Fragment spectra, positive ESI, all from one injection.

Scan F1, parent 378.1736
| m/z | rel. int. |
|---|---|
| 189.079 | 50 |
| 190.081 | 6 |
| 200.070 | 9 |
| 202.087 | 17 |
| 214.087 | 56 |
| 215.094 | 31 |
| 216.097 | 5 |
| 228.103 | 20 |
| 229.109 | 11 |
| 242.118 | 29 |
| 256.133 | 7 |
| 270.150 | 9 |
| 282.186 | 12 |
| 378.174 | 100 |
Tentative formulas, best first: C20H28NO4S+ (score 0.23, explains 88%). tR 11.6 min.

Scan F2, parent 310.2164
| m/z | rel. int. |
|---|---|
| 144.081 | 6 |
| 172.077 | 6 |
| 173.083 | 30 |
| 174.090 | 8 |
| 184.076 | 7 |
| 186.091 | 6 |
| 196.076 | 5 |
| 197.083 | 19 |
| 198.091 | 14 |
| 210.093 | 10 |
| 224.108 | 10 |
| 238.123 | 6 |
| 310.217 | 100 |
Likely formula C21H27NO ([M+H]+, ion C21H28NO+). Likely class: Quinolines and derivatives. Confidence 0.81. tR 12.1 min.
Possible structures for C21H27NO [M+H]+ (probability): CCCCCCC=CC=CCc1[nH]c2ccccc2c(=O)c1C (in silico): 0.10 | CCCCCCCC=CC=Cc1cc(=O)c2ccccc2n1C (in silico): 0.07 | other: 0.83
Peak formulas, by exact mass: 310.217 = C21H28NO+ precursor | 238.123 = C16H16NO+ loss of C5H12 | 224.108 = C15H14NO+ loss of C6H14 | 198.091 = C13H12NO+ loss of C8H16 | 197.083 = C13H11NO+• | 196.076 = C13H10NO+ loss of C8H18 | 186.091 = C12H12NO+ loss of C9H16 | 184.076 = C12H10NO+ loss of C9H18 | 173.083 = C11H11NO+• | 172.077 = C11H10NO+ loss of C10H18 | 144.081 = C10H10N+ loss of C11H18O

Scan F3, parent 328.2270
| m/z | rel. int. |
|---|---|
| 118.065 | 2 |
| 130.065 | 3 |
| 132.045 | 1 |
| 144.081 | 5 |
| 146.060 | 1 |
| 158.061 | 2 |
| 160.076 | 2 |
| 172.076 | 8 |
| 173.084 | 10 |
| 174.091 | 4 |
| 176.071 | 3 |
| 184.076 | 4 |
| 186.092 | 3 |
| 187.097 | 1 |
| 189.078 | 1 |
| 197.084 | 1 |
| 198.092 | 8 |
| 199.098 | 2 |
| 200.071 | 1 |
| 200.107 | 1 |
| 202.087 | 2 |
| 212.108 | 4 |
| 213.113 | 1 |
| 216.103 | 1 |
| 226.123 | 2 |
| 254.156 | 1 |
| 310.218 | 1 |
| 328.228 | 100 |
Low-mass fragments fit 144.081 C10H10N+, 130.065 C9H8N+, 118.065 C8H8N+. Possible markers: 130.065 (indole methylene). tR 12.4 min.

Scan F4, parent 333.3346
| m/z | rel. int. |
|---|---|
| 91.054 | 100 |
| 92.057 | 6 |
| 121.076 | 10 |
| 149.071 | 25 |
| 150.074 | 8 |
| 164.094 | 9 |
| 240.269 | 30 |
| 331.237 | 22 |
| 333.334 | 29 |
Likely Benzyl-dimethyl-tetradecylammonium, CCCCCCCCCCCCCC[N+](C)(C)Cc1ccccc1 or a close isomer (C23H42N, [M]+). Likely class: Benzene and substituted derivatives. What was isolated is the M+1 isotope of that ion. Confidence 0.87. tR 12.8 min.

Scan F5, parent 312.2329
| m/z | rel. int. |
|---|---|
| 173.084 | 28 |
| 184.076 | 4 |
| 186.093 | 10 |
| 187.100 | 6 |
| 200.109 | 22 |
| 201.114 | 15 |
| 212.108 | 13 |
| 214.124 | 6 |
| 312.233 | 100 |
Likely formula C21H29NO ([M+H]+, ion C21H30NO+). Likely class: Quinolines and derivatives. Confidence 0.78. tR 13.5 min.
Possible structures for C21H29NO [M+H]+ (probability): 1-methyl-2-[(Z)-undec-5-enyl]quinolin-4-one, CCCCCC=CCCCCc1cc(=O)c2ccccc2n1C: 0.30 | CCCCCCCCC=CCc1[nH]c2ccccc2c(=O)c1C: 0.07 | other: 0.63
Peak formulas, by exact mass: 312.233 = C21H30NO+ precursor | 214.124 = C14H16NO+ loss of C7H14 | 212.108 = C14H14NO+ loss of C7H16 | 201.114 = C13H15NO+• | 187.100 = C12H13NO+• | 184.076 = C12H10NO+ loss of C9H20 | 173.084 = C11H11NO+•

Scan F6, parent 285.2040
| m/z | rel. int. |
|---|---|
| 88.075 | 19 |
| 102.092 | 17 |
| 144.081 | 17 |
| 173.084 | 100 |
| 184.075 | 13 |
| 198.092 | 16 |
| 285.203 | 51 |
Tentative composition C19H26NO+. What was isolated is the M+1 isotope of that ion. Confidence 0.56. tR 16.0 min.

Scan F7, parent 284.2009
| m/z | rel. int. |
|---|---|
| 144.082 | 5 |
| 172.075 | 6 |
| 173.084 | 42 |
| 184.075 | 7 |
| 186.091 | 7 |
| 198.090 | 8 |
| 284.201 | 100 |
[M+H]+ of C19H25NO; best candidate, uncertain: 3-methyl-2-[(E)-non-2-enyl]-1H-quinolin-4-one, CCCCCCC=CCc1[nH]c2ccccc2c(=O)c1C. Likely class: Quinolines and derivatives. Confidence 0.60. tR 17.2 min.
Possible structures for C19H25NO [M+H]+ (probability): 3-methyl-2-[(E)-non-2-enyl]-1H-quinolin-4-one, CCCCCCC=CCc1[nH]c2ccccc2c(=O)c1C: 0.60 | 2-methyl-3-[(Z)-non-2-enyl]-1H-quinolin-4-one, CCCCCCC=CCc1c(C)[nH]c2ccccc2c1=O: 0.06 | other: 0.34
Peak formulas, by exact mass: 284.201 = C19H26NO+ precursor | 186.091 = C12H12NO+ loss of C7H14 | 184.075 = C12H10NO+ loss of C7H16 | 173.084 = C11H11NO+• | 172.075 = C11H10NO+ loss of C8H16

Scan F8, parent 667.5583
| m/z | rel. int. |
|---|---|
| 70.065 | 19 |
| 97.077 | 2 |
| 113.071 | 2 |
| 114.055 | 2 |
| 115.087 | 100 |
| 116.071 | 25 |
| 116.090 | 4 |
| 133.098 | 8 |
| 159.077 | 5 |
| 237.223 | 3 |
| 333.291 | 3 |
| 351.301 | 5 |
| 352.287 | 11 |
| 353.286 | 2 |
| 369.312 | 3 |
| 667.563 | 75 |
Likely formula C39H74N2O6 ([M+H]+, ion C39H75N2O6+). Likely class: Carboxylic acids and derivatives. Confidence 0.88. tR 18.0 min.
Possible structures for C39H74N2O6 [M+H]+ (probability): CCCCCCC=CCCCCCCCC(O)CC(=O)OC(CCCCCCCCCCCCC)CC(=O)NC(CCCN)C(=O)O (in silico): 0.11 | other: 0.89
Peak formulas, by exact mass: 667.563 = C39H75N2O6+ precursor | 352.287 = C24H36N2+• | 351.301 = C21H39N2O2+ | 159.077 = C6H11N2O3+ | 133.098 = C5H13N2O2+ | 116.071 = C5H10NO2+ | 115.087 = C5H11N2O+ | 70.065 = C4H8N+

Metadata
Sample origin: Burkholderia thailandensis
Mass spectrometer: impact II
Preparation in this study: Ethyl acetate extraction of cultures (solid phase extraction C18 for Burkholderia); reverse phase C18 LC-MS on a Bruker impact II, positive electrospray; sulfadimethoxine internal standard.
Material: bacterial culture extract
